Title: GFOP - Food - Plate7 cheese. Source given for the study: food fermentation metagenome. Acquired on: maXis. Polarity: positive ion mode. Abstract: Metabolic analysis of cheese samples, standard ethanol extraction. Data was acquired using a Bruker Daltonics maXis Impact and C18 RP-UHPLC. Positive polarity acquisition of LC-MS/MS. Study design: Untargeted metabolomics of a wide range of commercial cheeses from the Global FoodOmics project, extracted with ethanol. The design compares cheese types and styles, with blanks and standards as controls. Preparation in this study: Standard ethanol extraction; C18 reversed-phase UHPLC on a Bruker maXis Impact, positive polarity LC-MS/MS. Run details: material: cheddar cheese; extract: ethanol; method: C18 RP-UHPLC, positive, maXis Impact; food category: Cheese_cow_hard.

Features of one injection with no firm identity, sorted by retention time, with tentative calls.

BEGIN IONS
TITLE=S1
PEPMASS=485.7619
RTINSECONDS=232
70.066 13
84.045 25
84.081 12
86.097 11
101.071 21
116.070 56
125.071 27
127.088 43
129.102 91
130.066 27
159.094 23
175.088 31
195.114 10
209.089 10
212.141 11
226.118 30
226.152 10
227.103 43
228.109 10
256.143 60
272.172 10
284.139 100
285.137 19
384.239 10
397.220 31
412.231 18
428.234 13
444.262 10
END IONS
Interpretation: By mass alone: 101.071 C4H9N2O+, 86.097 C5H12N+, 84.081 C5H10N+, 70.066 C4H8N+.

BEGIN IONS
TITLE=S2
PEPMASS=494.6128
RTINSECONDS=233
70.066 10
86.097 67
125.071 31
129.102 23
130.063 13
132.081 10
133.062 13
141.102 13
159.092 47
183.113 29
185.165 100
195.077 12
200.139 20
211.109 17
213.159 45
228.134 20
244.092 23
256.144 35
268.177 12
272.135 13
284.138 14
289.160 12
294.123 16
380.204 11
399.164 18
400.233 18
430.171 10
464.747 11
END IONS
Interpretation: By mass alone: 159.092 C10H11N2+, 132.081 C9H10N+, 86.097 C5H12N+. Possible markers: 159.092 (tryptophan immonium), 86.097 (leucine or isoleucine immonium).

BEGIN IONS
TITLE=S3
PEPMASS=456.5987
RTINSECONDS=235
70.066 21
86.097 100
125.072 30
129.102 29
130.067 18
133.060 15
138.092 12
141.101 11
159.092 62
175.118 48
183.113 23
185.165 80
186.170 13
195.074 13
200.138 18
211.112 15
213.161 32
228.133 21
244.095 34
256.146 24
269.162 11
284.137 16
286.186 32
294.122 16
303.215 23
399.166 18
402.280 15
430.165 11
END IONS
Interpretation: By mass alone: 159.092 C10H11N2+, 138.092 C8H12NO+, 125.072 C6H9N2O+, 86.097 C5H12N+. Possible markers: 159.092 (tryptophan immonium), 86.097 (leucine or isoleucine immonium).

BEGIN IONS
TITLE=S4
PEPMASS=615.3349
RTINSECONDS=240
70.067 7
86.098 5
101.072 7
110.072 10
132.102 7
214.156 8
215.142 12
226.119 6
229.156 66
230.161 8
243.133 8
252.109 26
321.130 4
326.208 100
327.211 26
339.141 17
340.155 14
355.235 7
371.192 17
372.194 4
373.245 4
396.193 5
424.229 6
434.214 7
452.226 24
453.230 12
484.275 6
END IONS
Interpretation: By mass alone: 132.102 C6H14NO2+, 101.072 C4H9N2O+. Formula candidates: C27H47N6O10+ (92% of fragment height).

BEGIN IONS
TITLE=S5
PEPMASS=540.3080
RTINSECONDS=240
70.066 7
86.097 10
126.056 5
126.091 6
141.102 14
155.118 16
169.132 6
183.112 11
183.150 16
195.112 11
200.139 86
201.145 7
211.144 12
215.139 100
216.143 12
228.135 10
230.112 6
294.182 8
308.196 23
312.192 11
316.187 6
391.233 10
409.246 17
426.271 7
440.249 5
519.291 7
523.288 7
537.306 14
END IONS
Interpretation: By mass alone: 141.102 C7H13N2O+, 126.056 C6H8NO2+, 86.097 C5H12N+.

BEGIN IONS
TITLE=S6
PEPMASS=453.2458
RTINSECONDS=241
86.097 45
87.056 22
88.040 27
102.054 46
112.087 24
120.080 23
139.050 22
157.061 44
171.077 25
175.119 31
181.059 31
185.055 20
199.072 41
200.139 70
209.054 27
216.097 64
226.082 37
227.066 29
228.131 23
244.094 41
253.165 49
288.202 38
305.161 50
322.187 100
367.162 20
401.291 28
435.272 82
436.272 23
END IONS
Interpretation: By mass alone: 171.077 C7H11N2O3+, 157.061 C6H9N2O3+, 139.050 C6H7N2O2+, 120.080 C8H10N+, 112.087 C5H10N3+, 88.040 C3H6NO2+, 87.056 C3H7N2O+, 86.097 C5H12N+. Possible markers: 120.080 (phenylalanine immonium), 86.097 (leucine or isoleucine immonium).

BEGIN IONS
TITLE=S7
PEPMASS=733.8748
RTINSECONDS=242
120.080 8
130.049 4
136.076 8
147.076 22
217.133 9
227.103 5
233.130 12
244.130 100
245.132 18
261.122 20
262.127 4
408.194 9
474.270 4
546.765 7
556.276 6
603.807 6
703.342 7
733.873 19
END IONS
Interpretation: By mass alone: 136.076 C8H10NO+, 120.080 C8H10N+.

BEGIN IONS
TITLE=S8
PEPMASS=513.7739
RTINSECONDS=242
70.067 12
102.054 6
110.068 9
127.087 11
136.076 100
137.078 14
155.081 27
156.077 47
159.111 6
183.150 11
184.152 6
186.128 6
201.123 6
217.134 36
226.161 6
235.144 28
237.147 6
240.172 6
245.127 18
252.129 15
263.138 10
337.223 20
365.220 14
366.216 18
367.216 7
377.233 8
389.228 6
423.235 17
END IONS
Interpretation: By mass alone: 156.077 C6H10N3O2+, 136.076 C8H10NO+, 102.054 C4H8NO2+. Possible markers: 136.076 (tyrosine immonium).

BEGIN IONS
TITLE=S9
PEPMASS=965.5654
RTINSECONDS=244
183.148 6
211.144 9 C11H19N2O2+
215.138 2 C10H19N2O3+
308.196 6
309.199 2
409.249 3 C25H33N2O3+
421.281 3
522.329 5
537.303 3
541.299 3
632.379 2
638.349 6
650.388 7
651.387 3
707.406 2
723.435 2
733.422 5
734.424 2
751.437 25
752.436 11
753.438 3
755.430 3
852.489 13 C44H66N7O10+
853.482 5
854.489 2 C40H68N7O13+
947.563 3
948.570 2
965.566 100 C45H77N10O13+ precursor
END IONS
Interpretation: [M+H]+ of C45H76N10O13; a weak lead is CCC(C)C(N)C(=O)N1CCCC1C(=O)N1CCCC1C(=O)NC(CC(C)C)C(=O)NC(C(=O)NC(CCC(N)=O)C(=O)NC(C(=O)N1CCCC1C(=O)NC(C(=O)O)C(C)C)C(C)O)C(C)O or something close to it.
Ranked candidates for C45H76N10O13 [M+H]+: CCC(C)C(N)C(=O)N1CCCC1C(=O)N1CCCC1C(=O)NC(CC(C)C)C(=O)NC(C(=O)NC(CCC(N)=O)C(=O)NC(C(=O)N1CCCC1C(=O)NC(C(=O)O)C(C)C)C(C)O)C(C)O 50%; not listed 50%

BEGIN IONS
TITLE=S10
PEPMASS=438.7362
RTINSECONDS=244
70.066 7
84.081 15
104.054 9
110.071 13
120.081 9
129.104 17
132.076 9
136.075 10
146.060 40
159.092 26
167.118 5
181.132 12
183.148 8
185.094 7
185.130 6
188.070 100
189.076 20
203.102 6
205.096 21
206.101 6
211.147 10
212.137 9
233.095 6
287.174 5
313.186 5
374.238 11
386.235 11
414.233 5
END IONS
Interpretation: By mass alone: 167.118 C9H15N2O+, 159.092 C10H11N2+, 120.081 C8H10N+, 110.071 C5H8N3+, 84.081 C5H10N+, 70.066 C4H8N+. Possible markers: 159.092 (tryptophan immonium), 84.081 (lysine or pipecolate immonium).

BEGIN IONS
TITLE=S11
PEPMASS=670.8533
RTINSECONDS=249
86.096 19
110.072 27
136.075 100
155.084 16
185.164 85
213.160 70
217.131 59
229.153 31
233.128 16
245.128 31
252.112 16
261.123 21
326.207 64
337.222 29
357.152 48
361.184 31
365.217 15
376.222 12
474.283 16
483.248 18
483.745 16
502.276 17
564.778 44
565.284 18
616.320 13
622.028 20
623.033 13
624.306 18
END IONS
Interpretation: By mass alone: 86.096 C5H12N+. Possible markers: 86.096 (leucine or isoleucine immonium).

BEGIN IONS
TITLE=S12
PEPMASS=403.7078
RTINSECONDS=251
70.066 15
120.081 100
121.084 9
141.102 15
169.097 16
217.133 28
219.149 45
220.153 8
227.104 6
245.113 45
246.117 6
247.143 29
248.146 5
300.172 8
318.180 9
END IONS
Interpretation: By mass alone: 141.102 C7H13N2O+, 120.081 C8H10N+. Possible markers: 120.081 (phenylalanine immonium).

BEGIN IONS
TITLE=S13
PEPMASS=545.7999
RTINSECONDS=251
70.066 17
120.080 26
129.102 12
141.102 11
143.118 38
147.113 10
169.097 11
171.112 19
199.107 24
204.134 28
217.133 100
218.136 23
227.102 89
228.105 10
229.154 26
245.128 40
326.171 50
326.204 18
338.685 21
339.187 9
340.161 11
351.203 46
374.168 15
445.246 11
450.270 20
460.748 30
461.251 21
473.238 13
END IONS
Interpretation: By mass alone: 147.113 C6H15N2O2+, 143.118 C7H15N2O+, 141.102 C7H13N2O+, 120.080 C8H10N+, 70.066 C4H8N+. Possible markers: 120.080 (phenylalanine immonium), 70.066 (proline immonium).

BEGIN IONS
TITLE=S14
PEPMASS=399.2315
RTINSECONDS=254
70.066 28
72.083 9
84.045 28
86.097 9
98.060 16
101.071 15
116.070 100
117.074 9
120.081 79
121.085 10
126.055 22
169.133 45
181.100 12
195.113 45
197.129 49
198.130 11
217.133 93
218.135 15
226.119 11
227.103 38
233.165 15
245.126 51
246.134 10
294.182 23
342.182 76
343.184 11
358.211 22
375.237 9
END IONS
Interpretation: By mass alone: 126.055 C6H8NO2+, 120.081 C8H10N+, 116.070 C5H10NO2+, 101.071 C4H9N2O+, 98.060 C5H8NO+, 86.097 C5H12N+, 84.045 C4H6NO+, 70.066 C4H8N+. Possible markers: 120.081 (phenylalanine immonium), 84.045 (glutamate or glutamine fragment), 70.066 (proline immonium).

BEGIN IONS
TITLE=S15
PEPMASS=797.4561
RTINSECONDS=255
120.082 6 C8H10N+
169.135 21
197.128 32 C10H17N2O2+
226.118 11 C10H16N3O3+
242.149 6
245.131 7
279.137 7 C19H19O2+
294.182 11 C15H24N3O3+
342.182 9 C19H24N3O3+
358.211 13
413.257 8
427.271 10
441.248 16
455.261 24 C20H35N6O6+
456.265 7
486.276 11 C30H36N3O3+
554.334 35
555.335 15
556.340 7
583.321 37 C25H43N8O8+
584.330 13 C27H46N5O9+
601.336 11
654.398 11
682.394 64
683.395 33 C39H51N6O5+
698.386 57 C35H52N7O8+ (C5H9NO lost)
699.393 19 C35H53N7O8+•
797.455 100 C40H61N8O9+ precursor
END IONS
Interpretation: C40H61N8O9+; most likely C40H60N8O9 as [M+H]+. No structure assigned.
Ranked candidates for C40H60N8O9 [M+H]+: CC(C)CC(NC(=O)C(Cc1ccccc1)NC(=O)C1CCCN1C(=O)C1CCCN1C(=O)C(N)C(C)C)C(=O)NC(CCC(N)=O)C(=O)N1CCCC1C(=O)O 12%; not listed 88%

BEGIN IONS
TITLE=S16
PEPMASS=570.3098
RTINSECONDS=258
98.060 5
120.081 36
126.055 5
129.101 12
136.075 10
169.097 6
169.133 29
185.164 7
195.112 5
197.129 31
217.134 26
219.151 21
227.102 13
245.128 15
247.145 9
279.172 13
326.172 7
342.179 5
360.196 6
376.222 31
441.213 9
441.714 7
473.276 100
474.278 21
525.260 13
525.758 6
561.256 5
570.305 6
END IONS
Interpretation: By mass alone: 169.097 C8H13N2O2+, 120.081 C8H10N+. Possible markers: 120.081 (phenylalanine immonium).

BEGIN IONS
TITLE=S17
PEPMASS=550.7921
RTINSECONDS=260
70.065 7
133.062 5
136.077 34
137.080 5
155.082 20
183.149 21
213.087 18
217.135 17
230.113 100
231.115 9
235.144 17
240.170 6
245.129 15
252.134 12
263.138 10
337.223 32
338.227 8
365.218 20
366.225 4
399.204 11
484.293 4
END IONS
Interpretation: By mass alone: 155.082 C7H11N2O2+, 70.065 C4H8N+.

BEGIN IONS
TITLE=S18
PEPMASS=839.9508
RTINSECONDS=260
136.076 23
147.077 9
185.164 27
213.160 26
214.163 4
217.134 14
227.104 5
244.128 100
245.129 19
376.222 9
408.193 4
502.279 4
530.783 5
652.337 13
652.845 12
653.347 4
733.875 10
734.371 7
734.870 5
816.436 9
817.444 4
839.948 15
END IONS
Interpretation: By mass alone: 147.077 C5H11N2O3+, 136.076 C8H10NO+. Possible markers: 136.076 (tyrosine immonium).

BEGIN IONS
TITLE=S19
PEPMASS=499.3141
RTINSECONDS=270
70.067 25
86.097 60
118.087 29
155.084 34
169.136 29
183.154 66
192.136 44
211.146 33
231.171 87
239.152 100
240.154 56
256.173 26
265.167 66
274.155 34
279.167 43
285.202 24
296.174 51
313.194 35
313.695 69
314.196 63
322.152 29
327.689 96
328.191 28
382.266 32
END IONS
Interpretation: By mass alone: 118.087 C5H12NO2+, 86.097 C5H12N+. Possible markers: 86.097 (leucine or isoleucine immonium).
